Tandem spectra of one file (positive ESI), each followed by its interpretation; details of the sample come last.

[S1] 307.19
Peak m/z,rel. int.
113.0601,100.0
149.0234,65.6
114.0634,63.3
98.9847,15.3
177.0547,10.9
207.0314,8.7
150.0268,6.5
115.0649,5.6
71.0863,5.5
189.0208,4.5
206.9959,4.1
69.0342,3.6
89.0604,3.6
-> Fragments with one fitting formula: 113.0601 C6H9O2+, 71.0863 C5H11+. Retention 880 s.

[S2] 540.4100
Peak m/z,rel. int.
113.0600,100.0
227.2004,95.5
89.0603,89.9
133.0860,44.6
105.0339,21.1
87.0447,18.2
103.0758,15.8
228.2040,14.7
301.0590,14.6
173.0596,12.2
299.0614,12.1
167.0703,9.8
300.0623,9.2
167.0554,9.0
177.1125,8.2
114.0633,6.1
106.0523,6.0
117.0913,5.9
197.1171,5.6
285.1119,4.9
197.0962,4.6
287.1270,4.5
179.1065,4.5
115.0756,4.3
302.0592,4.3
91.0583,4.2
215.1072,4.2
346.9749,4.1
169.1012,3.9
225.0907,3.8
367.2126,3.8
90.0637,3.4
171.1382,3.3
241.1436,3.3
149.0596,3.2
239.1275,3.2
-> Fragments with one fitting formula: 117.0913 C6H13O2+, 113.0600 C6H9O2+, 103.0758 C5H11O2+, 89.0603 C4H9O2+, 87.0447 C4H7O2+. Commonly read as 89.0603 (polyethylene glycol unit), though other structures fit. Retention 878 s.

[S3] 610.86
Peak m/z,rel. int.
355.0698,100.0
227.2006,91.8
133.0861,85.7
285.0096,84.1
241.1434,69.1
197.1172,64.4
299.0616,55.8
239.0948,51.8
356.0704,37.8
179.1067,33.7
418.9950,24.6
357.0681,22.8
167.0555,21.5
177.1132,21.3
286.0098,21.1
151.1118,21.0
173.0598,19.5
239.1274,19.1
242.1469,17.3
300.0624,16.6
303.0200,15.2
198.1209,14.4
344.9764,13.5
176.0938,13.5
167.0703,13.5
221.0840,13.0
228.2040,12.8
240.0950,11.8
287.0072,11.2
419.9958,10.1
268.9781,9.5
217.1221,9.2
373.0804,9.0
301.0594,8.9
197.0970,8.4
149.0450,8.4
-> Fragments with one fitting formula: 149.0450 C5H9O5+. Retention 880 s.

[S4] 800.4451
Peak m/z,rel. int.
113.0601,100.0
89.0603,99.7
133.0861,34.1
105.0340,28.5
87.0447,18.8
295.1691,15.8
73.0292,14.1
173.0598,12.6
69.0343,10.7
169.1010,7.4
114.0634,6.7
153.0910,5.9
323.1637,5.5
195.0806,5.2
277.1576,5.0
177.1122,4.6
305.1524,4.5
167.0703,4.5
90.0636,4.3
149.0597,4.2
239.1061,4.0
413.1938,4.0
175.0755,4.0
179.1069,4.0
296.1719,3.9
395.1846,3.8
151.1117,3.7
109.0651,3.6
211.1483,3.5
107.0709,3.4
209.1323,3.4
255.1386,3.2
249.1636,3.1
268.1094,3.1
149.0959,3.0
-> Fragments with one fitting formula: 113.0601 C6H9O2+, 89.0603 C4H9O2+, 87.0447 C4H7O2+, 73.0292 C3H5O2+, 69.0343 C4H5O+. Commonly read as 89.0603 (polyethylene glycol unit), though other structures fit. Retention 884 s.

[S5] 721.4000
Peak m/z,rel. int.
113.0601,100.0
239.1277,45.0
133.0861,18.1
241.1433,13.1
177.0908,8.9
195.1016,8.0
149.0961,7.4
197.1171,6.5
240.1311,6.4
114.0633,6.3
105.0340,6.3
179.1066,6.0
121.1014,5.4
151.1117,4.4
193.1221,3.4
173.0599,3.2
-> Fragments with one fitting formula: 121.1014 C9H13+, 113.0601 C6H9O2+. Retention 873 s.

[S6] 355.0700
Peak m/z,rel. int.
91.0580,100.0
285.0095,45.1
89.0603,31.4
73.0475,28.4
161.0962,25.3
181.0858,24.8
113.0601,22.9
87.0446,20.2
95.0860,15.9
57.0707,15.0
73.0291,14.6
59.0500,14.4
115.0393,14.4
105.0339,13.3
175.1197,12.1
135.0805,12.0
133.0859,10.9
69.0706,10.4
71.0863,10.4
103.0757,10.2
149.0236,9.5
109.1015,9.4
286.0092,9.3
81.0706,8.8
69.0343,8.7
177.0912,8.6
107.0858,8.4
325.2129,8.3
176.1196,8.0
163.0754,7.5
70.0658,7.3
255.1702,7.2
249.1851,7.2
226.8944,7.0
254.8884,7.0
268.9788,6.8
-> Fragments with one fitting formula: 115.0393 C5H7O3+, 113.0601 C6H9O2+, 109.1015 C8H13+, 107.0858 C8H11+, 103.0757 C5H11O2+, 95.0860 C7H11+, 89.0603 C4H9O2+, 87.0446 C4H7O2+, 81.0706 C6H9+, 73.0291 C3H5O2+, 71.0863 C5H11+, 70.0658 C4H8N+, 69.0706 C5H9+, 69.0343 C4H5O+, 57.0707 C4H9+. Commonly read as 89.0603 (polyethylene glycol unit), though other structures fit. Retention 878 s.

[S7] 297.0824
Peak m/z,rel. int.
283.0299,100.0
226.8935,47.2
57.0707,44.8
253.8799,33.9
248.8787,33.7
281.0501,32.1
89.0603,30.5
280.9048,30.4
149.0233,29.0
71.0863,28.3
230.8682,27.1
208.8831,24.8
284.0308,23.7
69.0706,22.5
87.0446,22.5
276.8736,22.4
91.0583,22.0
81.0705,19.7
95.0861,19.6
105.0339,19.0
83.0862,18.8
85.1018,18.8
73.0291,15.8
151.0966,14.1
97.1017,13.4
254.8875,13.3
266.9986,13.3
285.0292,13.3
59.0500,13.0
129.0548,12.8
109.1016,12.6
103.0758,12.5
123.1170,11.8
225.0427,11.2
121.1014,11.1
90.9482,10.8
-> Fragments with one fitting formula: 129.0548 C6H9O3+, 103.0758 C5H11O2+, 95.0861 C7H11+, 89.0603 C4H9O2+, 87.0446 C4H7O2+, 85.1018 C6H13+, 83.0862 C6H11+, 81.0705 C6H9+, 73.0291 C3H5O2+, 71.0863 C5H11+, 69.0706 C5H9+, 59.0500 C3H7O+. Commonly read as 89.0603 (polyethylene glycol unit), though other structures fit. Retention 878 s.

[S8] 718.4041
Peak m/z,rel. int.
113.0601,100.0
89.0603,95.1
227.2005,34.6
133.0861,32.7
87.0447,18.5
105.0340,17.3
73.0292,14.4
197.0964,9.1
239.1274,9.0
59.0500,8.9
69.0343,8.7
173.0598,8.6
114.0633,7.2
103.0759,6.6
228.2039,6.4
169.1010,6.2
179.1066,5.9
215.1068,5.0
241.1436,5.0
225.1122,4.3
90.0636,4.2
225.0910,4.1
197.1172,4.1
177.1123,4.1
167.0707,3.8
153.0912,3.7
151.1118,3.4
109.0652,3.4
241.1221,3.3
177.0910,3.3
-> Fragments with one fitting formula: 113.0601 C6H9O2+, 103.0759 C5H11O2+, 89.0603 C4H9O2+, 87.0447 C4H7O2+, 73.0292 C3H5O2+, 69.0343 C4H5O+, 59.0500 C3H7O+. Commonly read as 89.0603 (polyethylene glycol unit), though other structures fit. Retention 884 s.

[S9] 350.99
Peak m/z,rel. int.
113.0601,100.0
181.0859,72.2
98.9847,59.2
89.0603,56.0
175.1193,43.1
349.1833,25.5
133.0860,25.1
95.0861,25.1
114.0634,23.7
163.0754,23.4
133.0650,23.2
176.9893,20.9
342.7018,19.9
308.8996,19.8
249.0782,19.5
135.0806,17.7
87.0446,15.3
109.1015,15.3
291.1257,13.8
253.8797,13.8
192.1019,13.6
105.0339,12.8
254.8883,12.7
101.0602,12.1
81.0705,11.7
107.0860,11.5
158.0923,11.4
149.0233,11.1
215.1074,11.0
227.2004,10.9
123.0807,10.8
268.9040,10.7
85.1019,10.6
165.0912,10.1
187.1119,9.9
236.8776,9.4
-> Fragments with one fitting formula: 135.0806 C9H11O+, 133.0650 C9H9O+, 123.0807 C8H11O+, 113.0601 C6H9O2+, 109.1015 C8H13+, 107.0860 C8H11+, 101.0602 C5H9O2+, 95.0861 C7H11+, 89.0603 C4H9O2+, 87.0446 C4H7O2+, 85.1019 C6H13+, 81.0705 C6H9+. Commonly read as 89.0603 (polyethylene glycol unit), though other structures fit. Retention 877 s.

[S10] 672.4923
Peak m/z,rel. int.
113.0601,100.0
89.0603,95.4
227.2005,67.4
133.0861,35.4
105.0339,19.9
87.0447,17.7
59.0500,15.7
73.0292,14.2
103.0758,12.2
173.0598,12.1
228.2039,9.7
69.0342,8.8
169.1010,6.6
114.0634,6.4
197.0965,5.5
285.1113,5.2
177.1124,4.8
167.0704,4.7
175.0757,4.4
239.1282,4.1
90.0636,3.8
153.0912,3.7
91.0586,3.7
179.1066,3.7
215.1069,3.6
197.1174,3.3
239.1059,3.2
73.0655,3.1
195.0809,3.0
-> Fragments with one fitting formula: 113.0601 C6H9O2+, 103.0758 C5H11O2+, 89.0603 C4H9O2+, 87.0447 C4H7O2+, 73.0292 C3H5O2+, 69.0342 C4H5O+, 59.0500 C3H7O+. Commonly read as 89.0603 (polyethylene glycol unit), though other structures fit. Retention 876 s.

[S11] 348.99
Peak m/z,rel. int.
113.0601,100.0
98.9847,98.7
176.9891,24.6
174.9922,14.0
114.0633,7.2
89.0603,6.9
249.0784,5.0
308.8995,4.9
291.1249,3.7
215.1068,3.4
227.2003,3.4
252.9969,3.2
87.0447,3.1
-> Fragments with one fitting formula: 113.0601 C6H9O2+, 89.0603 C4H9O2+. Retention 877 s.

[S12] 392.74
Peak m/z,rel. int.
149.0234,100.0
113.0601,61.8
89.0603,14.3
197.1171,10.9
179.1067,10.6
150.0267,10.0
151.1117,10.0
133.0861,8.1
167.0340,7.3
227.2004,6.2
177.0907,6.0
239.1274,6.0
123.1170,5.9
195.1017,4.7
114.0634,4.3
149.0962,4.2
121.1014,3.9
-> Fragments with one fitting formula: 123.1170 C9H15+, 113.0601 C6H9O2+, 89.0603 C4H9O2+. Retention 877 s.

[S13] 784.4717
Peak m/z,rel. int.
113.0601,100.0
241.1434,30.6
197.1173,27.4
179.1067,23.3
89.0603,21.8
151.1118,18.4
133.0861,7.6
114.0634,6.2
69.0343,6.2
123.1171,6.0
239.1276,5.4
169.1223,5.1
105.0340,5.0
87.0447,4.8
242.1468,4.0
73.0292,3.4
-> Fragments with one fitting formula: 123.1171 C9H15+, 113.0601 C6H9O2+, 89.0603 C4H9O2+, 69.0343 C4H5O+. Commonly read as 89.0603 (polyethylene glycol unit), though other structures fit. Retention 880 s.

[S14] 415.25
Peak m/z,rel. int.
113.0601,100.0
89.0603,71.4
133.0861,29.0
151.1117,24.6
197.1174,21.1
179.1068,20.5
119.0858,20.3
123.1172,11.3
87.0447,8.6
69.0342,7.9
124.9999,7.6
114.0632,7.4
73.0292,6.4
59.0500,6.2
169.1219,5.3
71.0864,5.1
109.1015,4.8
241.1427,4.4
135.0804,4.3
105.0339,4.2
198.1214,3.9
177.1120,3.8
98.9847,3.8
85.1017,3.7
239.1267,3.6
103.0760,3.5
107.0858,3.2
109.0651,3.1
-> Fragments with one fitting formula: 123.1172 C9H15+, 119.0858 C9H11+, 113.0601 C6H9O2+, 89.0603 C4H9O2+, 87.0447 C4H7O2+, 73.0292 C3H5O2+, 71.0864 C5H11+, 69.0342 C4H5O+, 59.0500 C3H7O+. Commonly read as 89.0603 (polyethylene glycol unit), though other structures fit. Retention 878 s.

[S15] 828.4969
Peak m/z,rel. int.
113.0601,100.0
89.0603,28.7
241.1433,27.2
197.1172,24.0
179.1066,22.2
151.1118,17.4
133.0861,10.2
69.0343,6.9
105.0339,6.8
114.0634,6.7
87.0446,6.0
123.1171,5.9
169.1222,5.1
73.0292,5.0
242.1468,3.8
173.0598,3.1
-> Fragments with one fitting formula: 123.1171 C9H15+, 113.0601 C6H9O2+, 89.0603 C4H9O2+, 87.0446 C4H7O2+, 73.0292 C3H5O2+, 69.0343 C4H5O+. Commonly read as 89.0603 (polyethylene glycol unit), though other structures fit. Retention 882 s.

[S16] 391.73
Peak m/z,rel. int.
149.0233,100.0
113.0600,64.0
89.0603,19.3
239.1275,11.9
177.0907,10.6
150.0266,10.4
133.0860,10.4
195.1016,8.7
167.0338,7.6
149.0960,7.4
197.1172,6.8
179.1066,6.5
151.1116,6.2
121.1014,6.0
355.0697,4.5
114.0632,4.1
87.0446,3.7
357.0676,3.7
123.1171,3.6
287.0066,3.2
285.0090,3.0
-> Fragments with one fitting formula: 121.1014 C9H13+, 113.0600 C6H9O2+, 89.0603 C4H9O2+. Commonly read as 89.0603 (polyethylene glycol unit), though other structures fit. Retention 872 s.

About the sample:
Organism: Theonella swinhoei
Acquired on: Q Exactive
Strain: yellow chemotype
Material: whole sponge
Title: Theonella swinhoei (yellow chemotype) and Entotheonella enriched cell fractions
